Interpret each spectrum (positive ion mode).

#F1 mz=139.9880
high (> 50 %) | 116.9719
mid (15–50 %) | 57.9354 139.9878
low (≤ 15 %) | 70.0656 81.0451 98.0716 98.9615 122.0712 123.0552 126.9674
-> Likely inorganic or metal-containing ion. A better scan would help confirm this. RT 19.0 min.

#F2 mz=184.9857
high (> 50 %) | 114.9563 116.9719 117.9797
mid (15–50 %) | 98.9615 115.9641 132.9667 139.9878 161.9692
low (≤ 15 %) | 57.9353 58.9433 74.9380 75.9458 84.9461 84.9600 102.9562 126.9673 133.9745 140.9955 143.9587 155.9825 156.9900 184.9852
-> Likely inorganic or metal-containing ion. RT 19.0 min.

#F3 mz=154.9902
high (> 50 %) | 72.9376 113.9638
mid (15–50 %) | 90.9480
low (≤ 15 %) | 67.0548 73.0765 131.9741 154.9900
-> Likely inorganic or metal-containing ion. RT 19.0 min.

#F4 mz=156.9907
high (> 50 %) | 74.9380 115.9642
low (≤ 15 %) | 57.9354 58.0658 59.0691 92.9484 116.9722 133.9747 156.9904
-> Likely inorganic or metal-containing ion. RT 19.0 min.

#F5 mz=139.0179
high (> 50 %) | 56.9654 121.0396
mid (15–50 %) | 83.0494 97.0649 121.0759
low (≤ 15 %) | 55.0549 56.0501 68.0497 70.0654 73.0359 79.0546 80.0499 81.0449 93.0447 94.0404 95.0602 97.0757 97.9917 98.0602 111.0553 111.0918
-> Small ions: 93.0447 C5H5N2+. RT 19.0 min.

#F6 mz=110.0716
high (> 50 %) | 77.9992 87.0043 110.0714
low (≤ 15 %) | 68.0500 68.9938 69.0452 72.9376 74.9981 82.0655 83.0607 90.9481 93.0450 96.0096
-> Likely formula C5H7N3 ([M+H]+, ion C5H8N3+). Some main peaks are unassigned, so the spectrum may be mixed. RT 19.1 min.

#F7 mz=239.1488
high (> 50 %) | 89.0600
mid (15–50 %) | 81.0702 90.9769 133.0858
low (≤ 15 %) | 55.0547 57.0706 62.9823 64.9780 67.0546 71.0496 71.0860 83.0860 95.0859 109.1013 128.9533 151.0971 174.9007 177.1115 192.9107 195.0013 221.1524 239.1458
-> Likely pentaethylene glycol, OCCOCCOCCOCCOCCO or a close isomer (C10H22O6, [M+H]+). Class: Organooxygen compounds. RT 19.1 min.
Ranked candidates for C10H22O6 [M+H]+: pentaethylene glycol, OCCOCCOCCOCCOCCO, p=0.45; other, p=0.55
Fragment ions: 57.0706 = C4H9+; 67.0546 = C5H7+; 71.0860 = C5H11+; 81.0702 = C6H9+; 89.0600 = C4H9O2+; 95.0859 = C7H11+; 109.1013 = C8H13+; 133.0858 = C6H13O3+; 177.1115 = C8H17O4+ (loss of C2H6O2)

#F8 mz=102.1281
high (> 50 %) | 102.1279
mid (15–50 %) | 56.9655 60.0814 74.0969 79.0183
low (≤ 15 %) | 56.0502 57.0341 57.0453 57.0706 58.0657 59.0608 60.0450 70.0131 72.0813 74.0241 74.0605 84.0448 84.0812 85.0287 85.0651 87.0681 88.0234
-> Losses from the precursor: C2H4 to 74.0969, C3H6 to 60.0814, C2H7N to 57.0706. Small ions: 74.0969 C4H12N+. RT 19.1 min.

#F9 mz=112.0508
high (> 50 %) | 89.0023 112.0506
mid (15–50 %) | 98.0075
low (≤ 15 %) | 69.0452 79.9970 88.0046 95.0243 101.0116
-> Best ion formula, uncertain: C4H6N3O+. Some main peaks are unassigned, so the spectrum may be mixed. RT 19.1 min.

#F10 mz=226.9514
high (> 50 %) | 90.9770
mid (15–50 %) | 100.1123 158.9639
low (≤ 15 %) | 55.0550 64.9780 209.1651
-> Reads as salt cluster ion (C3H3O6Na4+). RT 19.1 min.

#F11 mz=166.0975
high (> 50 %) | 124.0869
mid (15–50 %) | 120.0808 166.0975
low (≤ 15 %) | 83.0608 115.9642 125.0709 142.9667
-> Likely formula C8H11N3O ([M+H]+, ion C8H12N3O+). Class: Organonitrogen compounds. RT 19.1 min.
Fragment ions: 124.0869 = C6H10N3+ (loss of C2H2O); 125.0709 = C6H9N2O+ (loss of C2H3N); 166.0975 = precursor

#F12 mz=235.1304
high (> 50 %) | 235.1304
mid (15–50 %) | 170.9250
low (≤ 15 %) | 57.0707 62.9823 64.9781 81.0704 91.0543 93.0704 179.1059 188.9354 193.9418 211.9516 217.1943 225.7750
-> Best ion formula, uncertain: C12H20NaO3+. This spectrum alone may not be enough to confirm it. RT 19.1 min.

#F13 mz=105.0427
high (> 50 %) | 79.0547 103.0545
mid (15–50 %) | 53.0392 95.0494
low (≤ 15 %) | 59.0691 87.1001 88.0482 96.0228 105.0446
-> No annotation. RT 19.1 min.

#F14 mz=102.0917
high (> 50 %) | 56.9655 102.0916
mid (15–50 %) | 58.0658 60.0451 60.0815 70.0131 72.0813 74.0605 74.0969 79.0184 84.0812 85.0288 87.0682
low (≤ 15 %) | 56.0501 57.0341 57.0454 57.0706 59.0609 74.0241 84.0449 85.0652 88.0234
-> Best ion formula, uncertain: C5H12NO+. RT 19.2 min.
Fragment ions: 56.0501 = C3H6N+ (loss of C2H6O); 57.0706 = C4H9+ (loss of CH3NO); 58.0658 = C3H8N+ (loss of C2H4O); 60.0451 = C2H6NO+ (loss of C3H6); 60.0815 = C3H10N+ (loss of C2H2O); 72.0813 = C4H10N+ (loss of CH2O); 74.0605 = C3H8NO+ (loss of C2H4); 74.0969 = C4H12N+ (loss of CO); 84.0812 = C5H10N+ (loss of H2O); 85.0652 = C5H9O+ (loss of NH3); 102.0916 = precursor

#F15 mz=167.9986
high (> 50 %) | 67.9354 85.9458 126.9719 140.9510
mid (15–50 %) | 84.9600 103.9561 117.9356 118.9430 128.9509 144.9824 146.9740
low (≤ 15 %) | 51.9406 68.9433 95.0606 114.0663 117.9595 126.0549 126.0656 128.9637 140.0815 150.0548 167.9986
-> Likely inorganic or metal-containing ion. RT 19.2 min.

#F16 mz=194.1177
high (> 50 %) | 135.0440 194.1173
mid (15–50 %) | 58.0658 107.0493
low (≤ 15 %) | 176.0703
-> Tentatively (4-carboxyphenyl)methyl-trimethylazanium, C[N+](C)(C)Cc1ccc(C(=O)O)cc1 (C11H16NO2, [M]+). RT 19.2 min.
Ranked candidates for C11H16NO2 [M]+: (4-carboxyphenyl)methyl-trimethylazanium, C[N+](C)(C)Cc1ccc(C(=O)O)cc1, p=0.58; (3-carboxyphenyl)methyl-trimethylazanium, C[N+](C)(C)Cc1cccc(C(=O)O)c1, p=0.06; other, p=0.36
Fragment ions: 58.0658 = C3H8N+; 107.0493 = C7H7O+ (loss of C4H9NO); 135.0440 = C8H7O2+ (loss of C3H9N); 194.1173 = precursor

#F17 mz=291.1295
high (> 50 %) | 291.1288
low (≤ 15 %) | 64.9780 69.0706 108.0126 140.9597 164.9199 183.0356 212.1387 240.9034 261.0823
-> Likely Ethyltriphenylphosphonium, CC[P+](c1ccccc1)(c1ccccc1)c1ccccc1 (C20H20P, [M]+). RT 19.2 min.

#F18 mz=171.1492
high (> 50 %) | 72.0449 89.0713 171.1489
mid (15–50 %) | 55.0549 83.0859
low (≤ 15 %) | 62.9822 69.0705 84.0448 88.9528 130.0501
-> Tentatively 3-Cyclohexyl-1,1-dimethylurea, CN(C)C(=O)NC1CCCCC1 (C9H18N2O, [M+H]+). RT 19.2 min.
Ranked candidates for C9H18N2O [M+H]+: 3-Cyclohexyl-1,1-dimethylurea, CN(C)C(=O)NC1CCCCC1, p=0.55; other, p=0.45
Fragment ions: 55.0549 = C4H7+; 72.0449 = C3H6NO+ (loss of C6H13N); 83.0859 = C6H11+ (loss of C3H8N2O); 84.0448 = C4H6NO+ (loss of C5H13N); 89.0713 = C3H9N2O+ (loss of C6H10); 171.1489 = precursor

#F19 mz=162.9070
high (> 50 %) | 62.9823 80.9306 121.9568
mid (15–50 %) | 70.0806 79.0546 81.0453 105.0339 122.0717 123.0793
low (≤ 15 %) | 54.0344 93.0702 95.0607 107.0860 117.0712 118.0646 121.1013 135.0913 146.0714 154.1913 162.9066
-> No annotation. RT 19.2 min.

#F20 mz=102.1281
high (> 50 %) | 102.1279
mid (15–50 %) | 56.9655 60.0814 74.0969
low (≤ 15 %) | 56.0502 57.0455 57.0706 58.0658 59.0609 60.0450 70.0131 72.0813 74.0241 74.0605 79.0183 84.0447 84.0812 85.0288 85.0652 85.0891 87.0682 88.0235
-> Best ion formula, uncertain: C6H16N+. RT 19.3 min.

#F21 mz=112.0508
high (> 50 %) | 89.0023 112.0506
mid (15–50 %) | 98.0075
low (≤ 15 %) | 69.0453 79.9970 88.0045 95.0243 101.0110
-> Best ion formula, uncertain: C4H6N3O+. Some main peaks are unassigned, so the spectrum may be mixed. RT 19.3 min.

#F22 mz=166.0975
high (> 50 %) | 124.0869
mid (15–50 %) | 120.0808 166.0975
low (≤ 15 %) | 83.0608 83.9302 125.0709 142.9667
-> Likely formula C8H11N3O ([M+H]+, ion C8H12N3O+). Class: Organonitrogen compounds. RT 19.3 min.
Fragment ions: 124.0869 = C6H10N3+ (loss of C2H2O); 125.0709 = C6H9N2O+ (loss of C2H3N); 166.0975 = precursor

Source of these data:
Instrument: Q Exactive Plus
Study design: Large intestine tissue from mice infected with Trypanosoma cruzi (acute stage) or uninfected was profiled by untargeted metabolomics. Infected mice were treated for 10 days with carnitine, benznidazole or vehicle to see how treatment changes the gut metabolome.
Run type: blank
Method: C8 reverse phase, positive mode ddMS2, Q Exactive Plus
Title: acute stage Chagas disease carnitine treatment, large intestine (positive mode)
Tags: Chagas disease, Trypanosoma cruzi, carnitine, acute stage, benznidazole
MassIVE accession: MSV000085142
